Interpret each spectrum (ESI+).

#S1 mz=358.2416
342.226:6 341.217:32[C15H33O8+] 219.115:4 192.077:10 177.112:13[C8H17O4+] 171.068:6 167.120:13 166.100:7 150.076:9 149.073:31 148.107:5 147.101:39[C7H15O3+] 134.091:5 133.086:56 124.097:18 123.092:62 104.080:7 103.076:100[C5H11O2+] 89.060:78[C4H9O2+] 87.045:5[C4H7O2+]
What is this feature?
[M+NH4]+ of C15H32O8; a weak lead is COCCOCCOCCOCCOCCOCCOCCO or something close to it. RT 2.6 min.
Chance of each structure for C15H32O8 [M+NH4]+: COCCOCCOCCOCCOCCOCCOCCO (0.31) | none of these (0.69)

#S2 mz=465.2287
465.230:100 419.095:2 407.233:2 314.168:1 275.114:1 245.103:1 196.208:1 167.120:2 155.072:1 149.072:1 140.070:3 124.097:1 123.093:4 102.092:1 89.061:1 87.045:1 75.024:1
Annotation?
Composition C19H38NaO11+; not identified further. This ion alone may not settle the call. RT 2.6 min.

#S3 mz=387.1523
387.152:100[C18H24N2NaO6+ (precursor)] 343.162:1[C17H24N2NaO4+] 341.217:2 177.112:1[C8H17O4+] 155.070:2 147.101:5[C7H15O3+] 147.047:1 140.068:1[C5H11NNaO2+] 135.047:1 133.086:3 109.032:1 104.079:1 103.076:12[C5H11O2+] 89.060:3[C4H9O2+]
What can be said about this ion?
Best ion formula, uncertain: C18H24N2NaO6+. This ion alone may not settle the call. RT 2.6 min.

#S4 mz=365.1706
365.170:62[C18H25N2O6+ (precursor)] 347.160:8[C18H23N2O5+] 321.144:12[C16H21N2O5+] 303.133:14[C16H19N2O4+] 277.154:8[C15H21N2O3+] 260.111:18 259.107:99[C14H15N2O3+] 241.097:10 231.112:12[C13H15N2O2+] 217.107:8[C10H17O5+] 215.118:28[C13H15N2O+] 214.105:13 213.102:80[C13H13N2O+] 193.097:33[C10H13N2O2+] 175.050:35[C9H7N2O2+] 173.081:10[C8H13O4+] 156.073:10 155.070:100 149.071:25[C8H9N2O+] 127.075:6[C7H11O2+] 111.044:18[C6H7O2+] 83.050:9[C5H7O+]
What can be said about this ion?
Ion C18H25N2O6+, likely [M+H]+ of C18H24N2O6; structure open. RT 2.6 min.

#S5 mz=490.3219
490.322:3[C21H48NO11+ (precursor)] 474.299:3 473.295:11[C21H45O11+] 177.112:16[C8H17O4+] 148.105:4 147.101:38[C7H15O3+ from *CCOCCOCCOC] 134.089:5 133.086:63 117.091:3 104.079:7 103.076:100[C5H11O2+ from *CCOCCOC] 90.063:5 89.060:89[C4H9O2+] 87.045:7[C4H7O2+]
Best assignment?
[M+NH4]+ of C21H44O11, probably COCCOCCOCCOCCOCCOCCOCCOCCOCCOCCO. RT 2.7 min.
Chance of each structure for C21H44O11 [M+NH4]+: COCCOCCOCCOCCOCCOCCOCCOCCOCCOCCO (0.75) | none of these (0.25)

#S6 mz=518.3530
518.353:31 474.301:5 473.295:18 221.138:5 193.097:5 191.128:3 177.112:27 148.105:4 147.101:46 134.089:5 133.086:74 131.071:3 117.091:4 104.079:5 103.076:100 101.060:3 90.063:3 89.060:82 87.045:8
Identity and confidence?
Neutral losses: C2H7N to 473.295. Fragments with one fitting formula: 89.060 C4H9O2+, 87.045 C4H7O2+. RT 2.7 min.

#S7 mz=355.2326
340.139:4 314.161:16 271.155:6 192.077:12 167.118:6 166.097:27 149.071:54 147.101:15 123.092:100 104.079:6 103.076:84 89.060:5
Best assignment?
Composition C16H35O8+; not identified further. Much of the strong signal is not assigned to this ion. RT 2.7 min.

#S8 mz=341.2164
192.076:3 177.112:9[C8H17O4+] 149.071:10 147.101:23[C7H15O3+] 134.089:3 133.086:45 123.092:4 104.079:7 103.076:100[C5H11O2+] 90.063:4 89.060:92[C4H9O2+] 87.045:5[C4H7O2+]
Which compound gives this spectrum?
[M+H]+ of C15H32O8; a weak lead is COCCOCCOCCOCCOCCOCCOCCO or something close to it. Likely class: Organooxygen compounds. RT 2.7 min.
Chance of each structure for C15H32O8 [M+H]+: COCCOCCOCCOCCOCCOCCOCCO (0.41) | none of these (0.59)

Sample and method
Organism or sample type: Homo sapiens
Instrument: Q Exactive
Study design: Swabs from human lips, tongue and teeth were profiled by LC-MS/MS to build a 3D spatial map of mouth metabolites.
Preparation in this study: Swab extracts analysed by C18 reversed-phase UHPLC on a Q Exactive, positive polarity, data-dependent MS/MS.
Material: mouth swab
Method: C18 RP-UHPLC, Q Exactive, positive mode
Title: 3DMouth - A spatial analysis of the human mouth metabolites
